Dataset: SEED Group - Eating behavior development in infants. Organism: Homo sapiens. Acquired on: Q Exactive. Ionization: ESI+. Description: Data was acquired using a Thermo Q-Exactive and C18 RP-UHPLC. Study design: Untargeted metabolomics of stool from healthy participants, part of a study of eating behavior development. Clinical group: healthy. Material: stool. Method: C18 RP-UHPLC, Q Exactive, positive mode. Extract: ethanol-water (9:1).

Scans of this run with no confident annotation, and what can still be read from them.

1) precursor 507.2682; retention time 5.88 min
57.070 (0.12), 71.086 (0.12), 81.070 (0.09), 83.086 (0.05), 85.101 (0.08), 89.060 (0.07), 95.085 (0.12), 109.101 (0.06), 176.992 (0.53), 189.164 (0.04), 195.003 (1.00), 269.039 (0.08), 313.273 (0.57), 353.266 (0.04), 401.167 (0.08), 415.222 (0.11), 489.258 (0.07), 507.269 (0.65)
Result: Likely the lipid LPG 16:0 (C22H45O9P, [M+Na]+).
Peaks:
- 507.269 C22H45NaO9P+ (precursor)
- 489.258 C22H43NaO8P+ (loss of H2O)
- 353.266 C19H38NaO4+
- 313.273 C19H37O3+
- 195.003 C3H9NaO6P+
- 189.164 C14H21+
- 176.992 C3H7NaO5P+
- 109.101 C8H13+
- 95.085 C7H11+
- 89.060 C4H9O2+
- 85.101 C6H13+
- 83.086 C6H11+
- 81.070 C6H9+
- 71.086 C5H11+
- 57.070 C4H9+

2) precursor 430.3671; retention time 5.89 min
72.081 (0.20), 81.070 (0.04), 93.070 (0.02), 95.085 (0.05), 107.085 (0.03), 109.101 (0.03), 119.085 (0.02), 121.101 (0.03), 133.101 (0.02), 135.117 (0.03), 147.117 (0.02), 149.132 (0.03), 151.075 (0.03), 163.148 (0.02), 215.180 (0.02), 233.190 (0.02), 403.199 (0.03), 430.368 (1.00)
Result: Ion formula probably C28H48NO2+. Likely class: Steroids and steroid derivatives.
Peaks:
- 430.368 C28H48NO2+ (precursor)
- 233.190 C16H25O+
- 215.180 C16H23+
- 163.148 C12H19+
- 151.075 C9H11O2+
- 149.132 C11H17+
- 147.117 C11H15+
- 135.117 C10H15+
- 121.101 C9H13+
- 119.085 C9H11+
- 109.101 C8H13+
- 107.085 C8H11+
- 95.085 C7H11+
- 93.070 C7H9+
- 81.070 C6H9+
- 72.081 C4H10N+

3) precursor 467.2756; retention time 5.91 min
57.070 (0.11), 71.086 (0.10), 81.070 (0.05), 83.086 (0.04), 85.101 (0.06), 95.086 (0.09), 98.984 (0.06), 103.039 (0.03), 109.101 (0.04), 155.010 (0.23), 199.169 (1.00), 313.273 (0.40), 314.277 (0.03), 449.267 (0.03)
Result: Ion formula probably C22H44O8P+.
Peaks:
- 313.273 C19H37O3+
- 199.169 C12H23O2+
- 155.010 C3H8O5P+
- 98.984 H4O4P+
- 95.086 C7H11+
- 85.101 C6H13+
- 83.086 C6H11+
- 81.070 C6H9+
- 71.086 C5H11+
- 57.070 C4H9+

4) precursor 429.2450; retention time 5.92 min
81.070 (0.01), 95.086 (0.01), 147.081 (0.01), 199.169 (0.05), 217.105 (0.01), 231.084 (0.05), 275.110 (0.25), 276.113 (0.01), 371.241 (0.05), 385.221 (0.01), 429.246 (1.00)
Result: Likely CCCCCCCCCC(=O)OCCOCCOCCOCCOCC(=O)O (C20H38O8, [M+Na]+). Likely class: Carboxylic acids and derivatives.
Ranked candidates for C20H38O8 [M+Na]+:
- CCCCCCCCCC(=O)OCCOCCOCCOCCOCC(=O)O 0.73
- none of these 0.27
Peaks:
- 429.246 C20H38NaO8+ (precursor)
- 275.110 C10H20NaO7+
- 231.084 C8H16NaO6+
- 199.169 C12H23O2+ (piece *CCOC(=O)CCCCCCCCC)
- 95.086 C7H11+

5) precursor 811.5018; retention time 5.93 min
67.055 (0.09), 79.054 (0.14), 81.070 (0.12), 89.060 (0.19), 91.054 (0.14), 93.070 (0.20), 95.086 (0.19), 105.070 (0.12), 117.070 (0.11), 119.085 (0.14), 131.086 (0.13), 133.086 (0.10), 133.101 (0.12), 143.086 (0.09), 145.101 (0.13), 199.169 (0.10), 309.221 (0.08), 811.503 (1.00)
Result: Tentatively CCCCCCCCCC(=O)OCCOCCOCCOCCOCCOCCOCCOCCOCCOCCOCCOCCOCCOCCO (C38H76O16, [M+Na]+). Likely class: Fatty Acyls. Another ion of the same compound would help confirm this.
Peaks:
- 811.503 C38H76NaO16+ (precursor)
- 309.221 C22H29O+
- 199.169 C12H23O2+
- 145.101 C11H13+
- 143.086 C11H11+
- 131.086 C10H11+
- 119.085 C9H11+
- 117.070 C9H9+
- 105.070 C8H9+
- 95.086 C7H11+
- 93.070 C7H9+
- 91.054 C7H7+
- 89.060 C4H9O2+
- 81.070 C6H9+
- 79.054 C6H7+
- 67.055 C5H7+

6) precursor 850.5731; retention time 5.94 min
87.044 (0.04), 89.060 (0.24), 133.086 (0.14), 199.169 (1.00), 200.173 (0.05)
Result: Tentatively CCCCCCCCCC(=O)OCCOCCOCCOCCOCCOCCOCCOCCOCCOCCOCCOCCOCCOCCOCCO (C40H80O17, [M+NH4]+). Likely class: Fatty Acyls.
Ranked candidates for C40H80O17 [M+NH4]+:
- CCCCCCCCCC(=O)OCCOCCOCCOCCOCCOCCOCCOCCOCCOCCOCCOCCOCCOCCOCCO 0.68
- none of these 0.32
Peaks:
- 199.169 C12H23O2+
- 89.060 C4H9O2+
- 87.044 C4H7O2+

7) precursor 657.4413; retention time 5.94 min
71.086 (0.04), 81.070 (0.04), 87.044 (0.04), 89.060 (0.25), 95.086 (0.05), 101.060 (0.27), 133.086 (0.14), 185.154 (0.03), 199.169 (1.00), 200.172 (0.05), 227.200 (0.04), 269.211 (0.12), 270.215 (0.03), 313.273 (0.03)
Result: Likely CCCCCCCCCC(=O)OCCOCCOCCOCCOCCOCCOCCOCCOCCOCCOCCO (C32H64O13, [M+H]+).
Ranked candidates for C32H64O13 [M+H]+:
- CCCCCCCCCC(=O)OCCOCCOCCOCCOCCOCCOCCOCCOCCOCCOCCO 0.70
- none of these 0.30
Peaks:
- 269.211 C16H29O3+
- 227.200 C14H27O2+
- 199.169 C12H23O2+ (piece *CCOC(=O)CCCCCCCCC)
- 101.060 C5H9O2+
- 95.086 C7H11+
- 89.060 C4H9O2+ (piece *CCOCCO)
- 87.044 C4H7O2+
- 71.086 C5H11+ (piece *CCCCC)

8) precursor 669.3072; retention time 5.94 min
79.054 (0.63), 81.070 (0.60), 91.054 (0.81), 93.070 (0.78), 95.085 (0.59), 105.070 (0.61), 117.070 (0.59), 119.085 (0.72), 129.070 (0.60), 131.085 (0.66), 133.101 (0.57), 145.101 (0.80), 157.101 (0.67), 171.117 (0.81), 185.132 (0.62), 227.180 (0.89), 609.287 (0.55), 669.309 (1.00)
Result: Formula candidates: C28H49N2O16+ 0.20. Neutral losses: C2H4O2 to 609.287. Low-mass fragments fit 171.117 C13H15+, 157.101 C12H13+, 145.101 C11H13+, 131.085 C10H11+, 129.070 C10H9+, 119.085 C9H11+, 117.070 C9H9+, 105.070 C8H9+, 95.085 C7H11+, 93.070 C7H9+, 91.054 C7H7+, 81.070 C6H9+, 79.054 C6H7+.

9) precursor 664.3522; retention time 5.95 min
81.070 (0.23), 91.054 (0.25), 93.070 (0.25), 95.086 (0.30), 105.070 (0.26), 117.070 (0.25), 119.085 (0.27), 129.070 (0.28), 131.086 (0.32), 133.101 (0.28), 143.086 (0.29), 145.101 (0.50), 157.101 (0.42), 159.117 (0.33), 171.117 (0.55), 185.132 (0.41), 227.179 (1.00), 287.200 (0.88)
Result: Formula candidates: C31H54NO14+ 0.48. Low-mass fragments fit 171.117 C13H15+, 159.117 C12H15+, 157.101 C12H13+, 145.101 C11H13+, 143.086 C11H11+, 131.086 C10H11+, 129.070 C10H9+, 119.085 C9H11+, 117.070 C9H9+, 105.070 C8H9+, 95.086 C7H11+, 93.070 C7H9+, 91.054 C7H7+, 81.070 C6H9+.

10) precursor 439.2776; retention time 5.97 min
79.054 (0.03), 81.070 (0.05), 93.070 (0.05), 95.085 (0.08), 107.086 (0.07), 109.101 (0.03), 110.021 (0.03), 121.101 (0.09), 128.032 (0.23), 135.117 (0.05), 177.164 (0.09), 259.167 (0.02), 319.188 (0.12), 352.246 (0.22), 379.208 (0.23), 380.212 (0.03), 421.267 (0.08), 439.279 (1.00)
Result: Ion formula probably C21H40N2NaO6+. A better scan would help confirm this.
Peaks:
- 439.279 C21H40N2NaO6+ (precursor)
- 421.267 C21H38N2NaO5+ (loss of H2O)
- 379.208 C19H32NaO6+ (loss of C2H8N2)
- 352.246 C18H35NNaO4+ (loss of C3H5NO2)
- 259.167 C15H24NaO2+
- 177.164 C13H21+
- 135.117 C10H15+
- 128.032 C3H7NNaO3+
- 121.101 C9H13+
- 110.021 C3H5NNaO2+
- 109.101 C8H13+
- 107.086 C8H11+
- 95.085 C7H11+
- 93.070 C7H9+
- 81.070 C6H9+
- 79.054 C6H7+

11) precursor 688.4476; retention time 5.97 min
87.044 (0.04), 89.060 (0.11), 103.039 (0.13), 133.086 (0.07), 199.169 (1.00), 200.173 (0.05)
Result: Tentatively CCCCCCCCCC(=O)OCCOCCOCCOCCOCCOCCOCCOCCOCCOCCOCC(=O)O (C32H62O14, [M+NH4]+). Likely class: Carboxylic acids and derivatives.
Ranked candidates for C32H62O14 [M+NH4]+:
- CCCCCCCCCC(=O)OCCOCCOCCOCCOCCOCCOCCOCCOCCOCCOCC(=O)O 0.50
- CCCCCCCCCC(=O)OCCOC(=O)COCCOCCOCCOCCOCCOCCOCCOCCOCCO (in silico) 0.05
- none of these 0.45
Peaks:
- 199.169 C12H23O2+
- 103.039 C4H7O3+
- 89.060 C4H9O2+
- 87.044 C4H7O2+

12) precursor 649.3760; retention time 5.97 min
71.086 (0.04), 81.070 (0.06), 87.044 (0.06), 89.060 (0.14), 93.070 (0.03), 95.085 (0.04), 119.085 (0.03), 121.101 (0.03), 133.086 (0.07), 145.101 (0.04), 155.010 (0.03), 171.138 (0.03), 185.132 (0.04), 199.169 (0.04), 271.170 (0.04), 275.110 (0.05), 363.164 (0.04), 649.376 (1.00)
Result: Tentatively CCCCCCCCCC(=O)OCCOCCOCCOCCOCCOCCOCCOCCOCCOCC(=O)O (C30H58O13, [M+Na]+).
Ranked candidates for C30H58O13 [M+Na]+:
- CCCCCCCCCC(=O)OCCOCCOCCOCCOCCOCCOCCOCCOCCOCC(=O)O 0.65
- none of these 0.35
Peaks:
- 649.376 C30H58NaO13+ (precursor)
- 275.110 C10H20NaO7+
- 271.170 C18H23O2+
- 199.169 C12H23O2+
- 185.132 C14H17+
- 171.138 C10H19O2+
- 145.101 C11H13+
- 121.101 C9H13+
- 119.085 C9H11+
- 95.085 C7H11+
- 93.070 C7H9+
- 89.060 C4H9O2+
- 87.044 C4H7O2+
- 81.070 C6H9+
- 71.086 C5H11+

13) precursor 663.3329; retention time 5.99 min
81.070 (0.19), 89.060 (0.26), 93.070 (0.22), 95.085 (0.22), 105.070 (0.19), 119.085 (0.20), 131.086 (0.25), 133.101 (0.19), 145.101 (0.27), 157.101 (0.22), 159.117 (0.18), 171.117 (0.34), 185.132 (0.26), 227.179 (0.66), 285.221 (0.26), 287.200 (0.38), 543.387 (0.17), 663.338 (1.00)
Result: Formula candidates: C30H51N2O14+ 0.22. Low-mass fragments fit 171.117 C13H15+, 159.117 C12H15+, 157.101 C12H13+, 145.101 C11H13+, 131.086 C10H11+, 119.085 C9H11+, 105.070 C8H9+, 95.085 C7H11+, 93.070 C7H9+, 89.060 C4H9O2+, 81.070 C6H9+.

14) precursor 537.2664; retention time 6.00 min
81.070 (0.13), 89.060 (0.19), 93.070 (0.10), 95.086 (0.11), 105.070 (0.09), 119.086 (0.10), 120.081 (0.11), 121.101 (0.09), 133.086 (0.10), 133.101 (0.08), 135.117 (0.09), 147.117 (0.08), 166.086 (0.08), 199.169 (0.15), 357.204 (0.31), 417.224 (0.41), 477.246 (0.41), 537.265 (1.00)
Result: Neutral losses: C2H4O2 to 477.246, C6H12O6 to 357.204. Low-mass fragments fit 147.117 C11H15+, 135.117 C10H15+, 121.101 C9H13+, 120.081 C8H10N+, 119.086 C9H11+, 105.070 C8H9+, 95.086 C7H11+, 93.070 C7H9+, 89.060 C4H9O2+, 81.070 C6H9+.

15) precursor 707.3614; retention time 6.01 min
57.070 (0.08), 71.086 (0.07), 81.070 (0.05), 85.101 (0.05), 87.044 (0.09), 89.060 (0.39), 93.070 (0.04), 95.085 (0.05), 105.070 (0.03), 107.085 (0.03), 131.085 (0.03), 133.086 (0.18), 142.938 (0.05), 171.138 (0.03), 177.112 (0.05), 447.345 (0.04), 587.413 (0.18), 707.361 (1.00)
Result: Low-mass fragments fit 171.138 C10H19O2+, 131.085 C10H11+, 107.085 C8H11+, 105.070 C8H9+, 95.085 C7H11+, 93.070 C7H9+, 89.060 C4H9O2+, 87.044 C4H7O2+, 85.101 C6H13+, 81.070 C6H9+, 71.086 C5H11+, 57.070 C4H9+.
